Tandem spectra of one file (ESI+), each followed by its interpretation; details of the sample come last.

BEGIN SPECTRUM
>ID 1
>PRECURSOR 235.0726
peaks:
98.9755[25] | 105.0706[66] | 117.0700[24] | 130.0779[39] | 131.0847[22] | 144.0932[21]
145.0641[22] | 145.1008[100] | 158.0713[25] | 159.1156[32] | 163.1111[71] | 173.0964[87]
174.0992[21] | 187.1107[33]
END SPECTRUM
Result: Small ions: 131.0847 C10H11+, 117.0700 C9H9+. Formula: undetermined. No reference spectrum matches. Retention time: 3.6 min.

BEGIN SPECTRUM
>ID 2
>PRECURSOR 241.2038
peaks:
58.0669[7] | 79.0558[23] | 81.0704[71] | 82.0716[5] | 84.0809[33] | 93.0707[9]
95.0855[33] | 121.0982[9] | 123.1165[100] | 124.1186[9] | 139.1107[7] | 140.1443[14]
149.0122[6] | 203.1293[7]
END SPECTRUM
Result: Small ions: 84.0809 C5H10N+. Formula: undetermined. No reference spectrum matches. Retention time: 4.0 min.

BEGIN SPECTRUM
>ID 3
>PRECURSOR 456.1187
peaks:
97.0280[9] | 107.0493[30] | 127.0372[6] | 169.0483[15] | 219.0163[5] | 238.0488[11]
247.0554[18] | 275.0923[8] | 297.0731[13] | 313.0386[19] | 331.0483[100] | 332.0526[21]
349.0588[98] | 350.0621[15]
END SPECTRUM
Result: Small ions: 107.0493 C7H7O+. Formula: undetermined. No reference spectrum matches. Retention time: 3.6 min.

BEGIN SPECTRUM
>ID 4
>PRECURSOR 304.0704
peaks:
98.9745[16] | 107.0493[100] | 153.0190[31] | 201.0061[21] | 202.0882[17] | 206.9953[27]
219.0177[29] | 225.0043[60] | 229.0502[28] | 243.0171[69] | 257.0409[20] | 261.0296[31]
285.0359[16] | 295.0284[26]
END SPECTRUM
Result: Reads as calcium adduct ion (CaC10H18NO7+). Confidence 0.62. Retention time: 3.5 min.

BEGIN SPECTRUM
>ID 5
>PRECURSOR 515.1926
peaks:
165.0916[24] <C10H13O2+> | 167.1060[3] | 187.1125[5] | 205.1209[8] | 207.1369[8] <C13H19O2+> | 225.1479[6] <C13H21O3+>
231.1367[3] | 307.0459[10] <C9H16NaO8S+> | 307.1355[11] | 353.1389[79] <C16H26NaO5S+ (C6H10O5 lost)> | 354.1433[19] | 355.1331[6]
445.1463[5] | 515.1931[100] <precursor>
END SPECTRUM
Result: Tentative composition C22H36NaO10S+. Confidence 0.64. Retention time: 3.3 min.

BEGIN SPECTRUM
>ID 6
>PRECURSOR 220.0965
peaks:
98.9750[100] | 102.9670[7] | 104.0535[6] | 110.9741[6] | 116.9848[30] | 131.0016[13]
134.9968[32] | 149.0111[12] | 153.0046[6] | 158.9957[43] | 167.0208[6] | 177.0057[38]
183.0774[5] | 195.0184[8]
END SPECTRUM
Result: Reads as calcium adduct ion (CaC6H18N3O3+). Confidence 0.66. Retention time: 3.3 min.

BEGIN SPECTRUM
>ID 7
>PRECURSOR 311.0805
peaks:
92.0496[20] <C6H6N+> | 108.0442[37] <C6H6NO+> | 127.0497[4] | 141.0529[3] | 154.0602[10] <C6H8N3O2+ (C6H7NO2S lost)> | 155.0684[8]
156.0112[42] <C6H6NO2S+ (C6H9N3O2 lost)> | 156.0765[100] <C6H10N3O2+ (C6H5NO2S lost)> | 157.0789[8] | 173.0577[8] | 218.0228[8] <C6H8N3O4S+ (C6H7N lost)> | 230.0788[5]
245.1030[13] <C12H13N4O2+ (H2O2S lost)> | 311.0808[19] <precursor>
END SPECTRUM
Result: Likely Sulfadimethoxine, COc1cc(NS(=O)(=O)c2ccc(N)cc2)nc(OC)n1 (C12H14N4O4S, [M+H]+). Likely class: Benzene and substituted derivatives. Confidence 0.79. Retention time: 3.9 min.
Chance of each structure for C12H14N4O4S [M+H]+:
79% Sulfadimethoxine, COc1cc(NS(=O)(=O)c2ccc(N)cc2)nc(OC)n1
9% sulphamoprine, COc1cc(OC)nc(NS(=O)(=O)c2ccc(N)cc2)n1
5% Sulfadoxine, COc1ncnc(NS(=O)(=O)c2ccc(N)cc2)c1OC
7% something else

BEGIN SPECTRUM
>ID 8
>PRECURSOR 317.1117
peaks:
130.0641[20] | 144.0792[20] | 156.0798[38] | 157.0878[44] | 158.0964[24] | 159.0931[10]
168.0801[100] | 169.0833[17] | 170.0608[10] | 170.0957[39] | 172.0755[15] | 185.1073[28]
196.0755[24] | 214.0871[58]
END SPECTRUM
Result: Reads as calcium adduct ion (CaC10H21N4O5+). Confidence 0.52. Retention time: 3.9 min.

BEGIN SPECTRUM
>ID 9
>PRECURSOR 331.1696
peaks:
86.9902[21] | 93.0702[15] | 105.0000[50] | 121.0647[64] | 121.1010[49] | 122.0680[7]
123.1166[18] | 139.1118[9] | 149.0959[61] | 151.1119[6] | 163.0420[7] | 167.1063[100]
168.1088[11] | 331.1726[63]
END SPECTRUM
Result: Small ions: 151.1119 C10H15O+, 149.0959 C10H13O+, 139.1118 C9H15O+, 123.1166 C9H15+, 121.1010 C9H13+, 121.0647 C8H9O+, 93.0702 C7H9+. Formula: undetermined. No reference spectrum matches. Retention time: 3.3 min.

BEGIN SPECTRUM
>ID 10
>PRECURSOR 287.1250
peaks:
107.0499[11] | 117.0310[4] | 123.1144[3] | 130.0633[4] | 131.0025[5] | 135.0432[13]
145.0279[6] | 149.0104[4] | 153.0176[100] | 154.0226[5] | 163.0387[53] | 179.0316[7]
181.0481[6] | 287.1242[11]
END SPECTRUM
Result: Reads as calcium adduct ion (CaC9H24N2O4Na+). Confidence 0.50. Retention time: 3.9 min.

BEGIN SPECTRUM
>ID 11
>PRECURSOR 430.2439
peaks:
81.0718[5] | 99.0446[6] <C5H7O2+> | 102.0913[7] <C5H12NO+> | 115.0387[14] <C5H7O3+> | 123.1158[17] <C9H15+> | 159.0653[40] <C7H11O4+>
176.0923[3] | 193.0610[3] | 203.0534[3] | 216.1225[100] <C10H18NO4+> | 217.1248[14] | 242.1369[8]
267.1199[9] | 430.2427[11] <precursor>
END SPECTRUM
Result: Likely COC(=O)CCC(=O)OCCN1C(C)(C)CC(OC(=O)CCC(=O)OC)CC1(C)C (C21H35NO8, [M+H]+). Likely class: Carboxylic acids and derivatives. Confidence 0.77. Retention time: 3.4 min.
Chance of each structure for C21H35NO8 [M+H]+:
77% COC(=O)CCC(=O)OCCN1C(C)(C)CC(OC(=O)CCC(=O)OC)CC1(C)C
23% something else

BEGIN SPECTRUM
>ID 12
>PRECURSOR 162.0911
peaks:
91.0542[10] <C7H7+ (C3H5NO lost)> | 103.0543[4] <C8H7+ (C2H5NO lost)> | 105.0452[4] | 115.0543[26] <C9H7+ (CH5NO lost)> | 116.0584[6] | 117.0686[25]
118.0656[5] <C8H8N+ (C2H4O lost)> | 127.0532[3] | 130.0648[11] <C9H8N+ indolylmethyl (quinolinium)> | 142.0657[6] | 143.0724[67] <C10H9N+•> | 144.0805[100] <C10H10N+ (H2O lost)>
145.0833[11] | 155.0603[21]
END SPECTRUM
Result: Likely Indole-3-ethanol, OCCc1c[nH]c2ccccc12 (C10H11NO, [M+H]+). Likely class: Indoles and derivatives. Confidence 0.77. Retention time: 3.4 min.
Chance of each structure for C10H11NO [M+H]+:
77% Indole-3-ethanol, OCCc1c[nH]c2ccccc12
23% something else

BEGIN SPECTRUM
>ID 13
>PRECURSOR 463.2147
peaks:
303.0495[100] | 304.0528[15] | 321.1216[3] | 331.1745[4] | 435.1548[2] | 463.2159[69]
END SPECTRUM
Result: Composition C19H36NaO11+; not identified further. This scan alone may not settle the call. Some main peaks are unassigned, so the spectrum may be mixed. Retention time: 3.3 min.

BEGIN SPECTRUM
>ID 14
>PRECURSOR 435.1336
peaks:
111.0800[27] <C7H11O+> | 124.0869[46] <C6H10N3+> | 151.1109[15] <C10H15O+> | 169.1232[28] | 191.0583[13] <C10H9NO3+•> | 192.0657[12] <C10H10NO3+>
204.0437[45] | 230.0807[13] | 232.0960[13] <C13H14NO3+> | 243.1597[18] | 303.0488[100] <C13H9N3O6+•> | 304.0535[18]
417.1247[56] | 435.1344[23] <precursor>
END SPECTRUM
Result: C19H23N4O6S+; most likely C19H22N4O6S as [M+H]+. No structure assigned. Likely class: Benzene and substituted derivatives. This scan alone may not settle the call. Confidence 0.85. Retention time: 3.4 min.

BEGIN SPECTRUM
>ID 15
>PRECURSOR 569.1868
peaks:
97.0284[5] <C5H5O2+> | 107.0490[89] <C7H7O+> | 108.0527[7] | 115.0383[5] <C5H7O3+> | 127.0385[5] <C6H7O3+> | 133.0491[3]
145.0490[4] | 149.0594[8] <C9H9O2+> | 169.0491[39] <C8H9O4+> | 170.0526[3] | 275.0911[100] <C15H15O5+> | 276.0942[17]
317.1014[5] <C17H17O6+> | 341.1020[4]
END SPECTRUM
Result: C26H33O14+; most likely C26H32O14 as [M+H]+. No structure assigned. Likely class: Flavonoids. Confidence 1.00. Retention time: 3.5 min.
Chance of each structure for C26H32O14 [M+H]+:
30% O=C(CCc1ccc(O)cc1)c1c(O)cc(O)cc1OC1OC(COC2OCC(O)C(O)C2O)C(O)C(O)C1O
4% Phloretin xylosyl-galactoside, O=C(CCc1ccc(O)cc1)c1c(O)cc(O)cc1OC1OC(CO)C(O)C(O)C1OC1OC(CO)C(O)C1O
66% something else

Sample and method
Organism: Malus domestica
Instrument: maXis
Run details: method: maXis Impact, C18, positive; material: apple cider; extract: methanol-water (4:1); strain: Ribston Pippin
Accession: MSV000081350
